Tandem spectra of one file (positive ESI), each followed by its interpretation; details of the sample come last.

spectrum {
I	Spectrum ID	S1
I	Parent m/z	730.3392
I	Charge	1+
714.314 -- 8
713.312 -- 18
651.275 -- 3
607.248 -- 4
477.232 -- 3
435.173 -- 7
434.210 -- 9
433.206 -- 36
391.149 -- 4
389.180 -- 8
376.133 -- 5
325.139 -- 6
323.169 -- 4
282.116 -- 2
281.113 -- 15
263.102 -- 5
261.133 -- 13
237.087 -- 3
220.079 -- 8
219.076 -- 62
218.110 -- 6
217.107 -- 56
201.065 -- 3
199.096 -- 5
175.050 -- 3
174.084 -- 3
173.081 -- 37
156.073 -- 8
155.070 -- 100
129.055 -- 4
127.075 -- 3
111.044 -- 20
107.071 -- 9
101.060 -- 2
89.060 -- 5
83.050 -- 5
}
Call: Mass differences fit NH3 to 713.312. Small ions: 89.060 C4H9O2+. Observed at 4.6 min.

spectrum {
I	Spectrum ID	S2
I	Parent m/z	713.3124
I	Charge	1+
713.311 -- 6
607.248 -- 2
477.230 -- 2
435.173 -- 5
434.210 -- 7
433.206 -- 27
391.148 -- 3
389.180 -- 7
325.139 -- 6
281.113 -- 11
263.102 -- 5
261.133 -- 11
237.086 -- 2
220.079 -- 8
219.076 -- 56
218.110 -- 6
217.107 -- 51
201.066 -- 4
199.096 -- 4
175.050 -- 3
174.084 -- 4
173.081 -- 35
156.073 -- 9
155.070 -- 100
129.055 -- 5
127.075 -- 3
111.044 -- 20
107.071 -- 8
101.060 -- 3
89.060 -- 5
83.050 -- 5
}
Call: Unassigned. Observed at 4.6 min.

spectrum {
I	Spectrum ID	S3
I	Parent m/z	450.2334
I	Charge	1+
435.212 -- 4
434.210 -- 26
433.206 -- 89 C20H33O10+ loss of NH3
390.183 -- 2
389.180 -- 11 C18H29O9+ loss of C2H7NO
345.154 -- 2
261.133 -- 3
218.110 -- 3
217.107 -- 18 C10H17O5+
199.096 -- 2
174.084 -- 2
173.081 -- 23 C8H13O4+
156.073 -- 9
155.070 -- 100
129.055 -- 2
127.075 -- 3
111.044 -- 12 C6H7O2+
83.050 -- 4 C5H7O+
}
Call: [M+NH4]+ of C20H32O10, probably 1,4,7,14,17,20-hexaoxacyclohexacosane-8,13,21,26-tetrone, O=C1CCCCC(=O)OCCOCCOC(=O)CCCCC(=O)OCCOCCO1. Class: Carboxylic acids and derivatives. Observed at 4.6 min.
Possible structures for C20H32O10 [M+NH4]+ (probability): 1,4,7,14,17,20-hexaoxacyclohexacosane-8,13,21,26-tetrone, O=C1CCCCC(=O)OCCOCCOC(=O)CCCCC(=O)OCCOCCO1 0.74; none of these 0.26

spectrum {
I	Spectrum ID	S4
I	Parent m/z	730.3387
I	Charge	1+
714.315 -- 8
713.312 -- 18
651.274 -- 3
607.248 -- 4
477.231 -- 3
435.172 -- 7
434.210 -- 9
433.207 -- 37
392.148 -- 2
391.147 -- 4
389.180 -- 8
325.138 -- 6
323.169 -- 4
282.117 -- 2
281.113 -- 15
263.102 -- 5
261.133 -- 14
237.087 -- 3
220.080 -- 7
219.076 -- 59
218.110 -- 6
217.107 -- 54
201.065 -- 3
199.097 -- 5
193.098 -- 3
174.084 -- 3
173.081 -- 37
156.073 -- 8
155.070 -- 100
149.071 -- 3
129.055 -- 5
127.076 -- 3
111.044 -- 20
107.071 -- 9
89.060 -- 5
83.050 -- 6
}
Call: Mass differences fit NH3 to 713.312. Small ions: 89.060 C4H9O2+. Observed at 4.7 min.

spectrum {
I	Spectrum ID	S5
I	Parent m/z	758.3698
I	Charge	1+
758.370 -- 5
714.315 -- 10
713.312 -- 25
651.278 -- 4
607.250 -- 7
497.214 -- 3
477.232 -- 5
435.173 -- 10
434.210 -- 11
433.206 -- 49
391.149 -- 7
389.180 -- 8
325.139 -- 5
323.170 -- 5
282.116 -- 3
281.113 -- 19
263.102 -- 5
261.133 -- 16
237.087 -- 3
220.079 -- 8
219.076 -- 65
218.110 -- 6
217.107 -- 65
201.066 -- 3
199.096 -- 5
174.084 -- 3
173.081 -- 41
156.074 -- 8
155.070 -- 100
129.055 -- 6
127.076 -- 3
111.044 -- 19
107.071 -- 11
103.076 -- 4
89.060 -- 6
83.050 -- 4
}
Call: Mass differences fit C2H7N to 713.312. Small ions: 89.060 C4H9O2+. Observed at 4.6 min.

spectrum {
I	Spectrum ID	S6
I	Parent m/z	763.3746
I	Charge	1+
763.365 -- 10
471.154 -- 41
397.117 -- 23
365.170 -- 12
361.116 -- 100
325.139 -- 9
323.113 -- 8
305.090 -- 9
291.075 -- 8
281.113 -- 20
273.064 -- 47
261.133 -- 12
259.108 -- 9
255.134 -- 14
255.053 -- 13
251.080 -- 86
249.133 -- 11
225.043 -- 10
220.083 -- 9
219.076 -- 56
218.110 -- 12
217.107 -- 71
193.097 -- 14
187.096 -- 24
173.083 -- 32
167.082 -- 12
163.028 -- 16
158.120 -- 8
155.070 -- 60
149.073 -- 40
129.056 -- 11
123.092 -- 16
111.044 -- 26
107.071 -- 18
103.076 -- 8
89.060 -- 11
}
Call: Small ions: 158.120 C8H16NO2+, 89.060 C4H9O2+. Observed at 4.7 min.

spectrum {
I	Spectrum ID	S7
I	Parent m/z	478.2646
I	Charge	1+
478.266 -- 10 C22H40NO10+ precursor
434.219 -- 6
433.206 -- 64 C20H33O10+ loss of C2H7N
417.213 -- 7 C20H33O9+ loss of C2H7NO
390.188 -- 3
389.180 -- 18 C18H29O9+ loss of C4H11NO
345.159 -- 4
261.133 -- 7 C12H21O6+
247.016 -- 3
245.186 -- 24
229.004 -- 5
227.022 -- 13
219.076 -- 10
217.107 -- 26 C10H17O5+
193.100 -- 3
177.114 -- 4 C8H17O4+
174.087 -- 3
173.081 -- 32 C8H13O4+
158.120 -- 7 C8H16NO2+
156.076 -- 9
155.070 -- 100
149.071 -- 5
147.103 -- 12 C7H15O3+
140.032 -- 8
133.086 -- 17 C6H13O3+
129.056 -- 6 C6H9O3+
114.092 -- 23
111.044 -- 16 C6H7O2+
107.072 -- 3
103.076 -- 44 C5H11O2+
101.061 -- 4 C5H9O2+
99.045 -- 4 C5H7O2+
89.060 -- 36 C4H9O2+
87.045 -- 8 C4H7O2+
83.087 -- 4 C6H11+
83.050 -- 7 C5H7O+
}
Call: Composition C22H40NO10+; not identified further. This scan alone may not settle the call. Observed at 4.6 min.

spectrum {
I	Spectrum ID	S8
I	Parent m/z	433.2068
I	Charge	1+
433.206 -- 31 C20H33O10+ precursor
417.211 -- 11
389.180 -- 7 C18H29O9+ loss of C2H4O
345.154 -- 5 C16H25O8+ loss of C4H8O2
261.133 -- 2
218.110 -- 3
217.107 -- 20 C10H17O5+
199.096 -- 2
174.084 -- 3
173.081 -- 28 C8H13O4+
156.073 -- 10
155.070 -- 100
129.055 -- 4 C6H9O3+
127.075 -- 4 C7H11O2+
113.060 -- 2
111.044 -- 18 C6H7O2+
101.060 -- 3
83.050 -- 7 C5H7O+
}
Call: [M+H]+ of C20H32O10; best candidate, uncertain: 1,4,7,14,17,20-hexaoxacyclohexacosane-8,13,21,26-tetrone, O=C1CCCCC(=O)OCCOCCOC(=O)CCCCC(=O)OCCOCCO1. Class: Carboxylic acids and derivatives. Observed at 4.7 min.
Possible structures for C20H32O10 [M+H]+ (probability): 1,4,7,14,17,20-hexaoxacyclohexacosane-8,13,21,26-tetrone, O=C1CCCCC(=O)OCCOCCOC(=O)CCCCC(=O)OCCOCCO1 0.67; none of these 0.33

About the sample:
Sample origin: Homo sapiens
Mass spectrometer: Q Exactive
Preparation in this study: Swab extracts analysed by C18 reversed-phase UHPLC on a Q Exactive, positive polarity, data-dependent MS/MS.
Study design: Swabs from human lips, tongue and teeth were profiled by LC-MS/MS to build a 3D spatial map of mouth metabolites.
Method: C18 RP-UHPLC, Q Exactive, positive mode
Material: mouth swab
Data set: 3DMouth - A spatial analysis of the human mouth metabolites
